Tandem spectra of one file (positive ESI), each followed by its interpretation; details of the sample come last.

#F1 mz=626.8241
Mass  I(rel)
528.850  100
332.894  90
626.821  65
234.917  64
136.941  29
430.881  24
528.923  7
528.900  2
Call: Likely inorganic or metal-containing ion. Estimated probability 0.80. It comes off at 0.4 min.

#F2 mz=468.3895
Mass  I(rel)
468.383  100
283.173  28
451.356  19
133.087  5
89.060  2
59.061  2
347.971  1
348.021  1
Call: Fragments with one fitting formula: 89.060 C4H9O2+, 59.061 C2H7N2+. No formula scored well. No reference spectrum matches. It comes off at 0.1 min.

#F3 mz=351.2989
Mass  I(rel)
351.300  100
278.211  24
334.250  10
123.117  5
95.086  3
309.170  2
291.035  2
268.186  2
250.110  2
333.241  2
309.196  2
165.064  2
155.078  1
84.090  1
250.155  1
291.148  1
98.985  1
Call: Fragments with one fitting formula: 123.117 C9H15+, 95.086 C7H11+. No formula scored well. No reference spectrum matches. It comes off at 0.7 min.

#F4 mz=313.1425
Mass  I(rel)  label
313.146  100  C19H21O4+ (precursor)
149.023  87  C8H5O3+
205.086  81  C12H13O3+
91.056  70  C7H7+
184.102  15
239.068  9
270.922  3
Call: Likely Benzyl butyl phthalate, CCCCOC(=O)c1ccccc1C(=O)OCc1ccccc1 or a close isomer (C19H20O4, [M+H]+). Estimated probability 0.81. It comes off at 0.1 min.
Candidates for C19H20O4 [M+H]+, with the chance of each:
- Benzyl butyl phthalate, CCCCOC(=O)c1ccccc1C(=O)OCc1ccccc1 45%
- not listed 55%

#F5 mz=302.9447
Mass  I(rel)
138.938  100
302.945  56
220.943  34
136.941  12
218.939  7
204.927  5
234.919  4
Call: Likely inorganic or metal-containing ion. Estimated probability 0.80. It comes off at 0.4 min.

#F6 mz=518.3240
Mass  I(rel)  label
518.325  100  C26H49NO7P+ (precursor)
184.073  23  C5H15NO4P+
500.310  14
104.111  3
125.000  1
Call: Probably LPC 18:3, C26H48NO7P, as [M+H]+. Estimated probability 0.78. It comes off at 1.0 min.

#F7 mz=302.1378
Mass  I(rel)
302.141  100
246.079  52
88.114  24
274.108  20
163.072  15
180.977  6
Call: Ion formula probably C17H20NO4+. It comes off at 0.9 min.

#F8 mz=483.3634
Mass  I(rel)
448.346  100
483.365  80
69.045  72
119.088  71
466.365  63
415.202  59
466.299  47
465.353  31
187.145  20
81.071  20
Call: Fragments with one fitting formula: 81.071 C6H9+, 69.045 C3H5N2+. No formula scored well. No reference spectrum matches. It comes off at 0.7 min.

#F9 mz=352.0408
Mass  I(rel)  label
352.045  100  C14H14N3O4S2+ (precursor)
270.000  88
187.000  66  C6H7N2OS2+
115.030  30
188.002  24
104.994  14
82.949  11
269.001  10
80.954  5
Call: [M+H]+ of C14H13N3O4S2, probably Meloxicam, Cc1cnc(NC(=O)C2=C(O)c3ccccc3S(=O)(=O)N2C)s1. Estimated probability 0.85. It comes off at 0.3 min.
Candidates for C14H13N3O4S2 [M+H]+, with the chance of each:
- Meloxicam, Cc1cnc(NC(=O)C2=C(O)c3ccccc3S(=O)(=O)N2C)s1 85%
- not listed 15%

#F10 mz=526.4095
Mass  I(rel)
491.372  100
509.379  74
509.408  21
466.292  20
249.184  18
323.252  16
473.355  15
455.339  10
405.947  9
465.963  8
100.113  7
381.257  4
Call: Ion formula probably C30H56NO6+. This ion alone may not settle the call. It comes off at 0.9 min.

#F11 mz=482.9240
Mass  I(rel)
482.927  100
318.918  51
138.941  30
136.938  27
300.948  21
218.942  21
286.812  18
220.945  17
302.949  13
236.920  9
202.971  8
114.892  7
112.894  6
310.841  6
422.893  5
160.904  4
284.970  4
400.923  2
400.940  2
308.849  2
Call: Likely inorganic or metal-containing ion. Estimated probability 0.80. It comes off at 0.4 min.

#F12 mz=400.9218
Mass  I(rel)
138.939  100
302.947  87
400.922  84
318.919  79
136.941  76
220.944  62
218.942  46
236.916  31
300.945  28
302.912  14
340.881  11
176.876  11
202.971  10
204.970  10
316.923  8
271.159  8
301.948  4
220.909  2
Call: Likely inorganic or metal-containing ion. Estimated probability 0.80. It comes off at 0.4 min.

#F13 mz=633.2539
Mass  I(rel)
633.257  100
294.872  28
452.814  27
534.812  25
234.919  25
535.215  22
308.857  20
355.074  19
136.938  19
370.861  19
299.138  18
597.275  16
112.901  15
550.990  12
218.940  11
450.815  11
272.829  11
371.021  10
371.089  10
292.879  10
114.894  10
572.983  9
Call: Ion formula probably C33H37N4O9+. The call may need more than this one scan. It comes off at 0.4 min.

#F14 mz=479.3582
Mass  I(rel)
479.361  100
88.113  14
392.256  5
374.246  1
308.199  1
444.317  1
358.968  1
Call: Fragments with one fitting formula: 88.113 C5H14N+. Candidate ion formulas, none certain: C26H47N4O4+, score 0.23. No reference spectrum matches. It comes off at 0.8 min.

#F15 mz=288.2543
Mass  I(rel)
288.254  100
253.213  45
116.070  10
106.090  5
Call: Ion formula probably C16H34NO3+. A better scan would help confirm this. It comes off at 0.9 min.

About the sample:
Run type: pooled QC
Method: QTOF positive mode
Title: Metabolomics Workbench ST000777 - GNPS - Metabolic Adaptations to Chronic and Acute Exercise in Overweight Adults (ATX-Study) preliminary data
Tags: Metabolomics Workbench, ST000777, MS analysis
Accession: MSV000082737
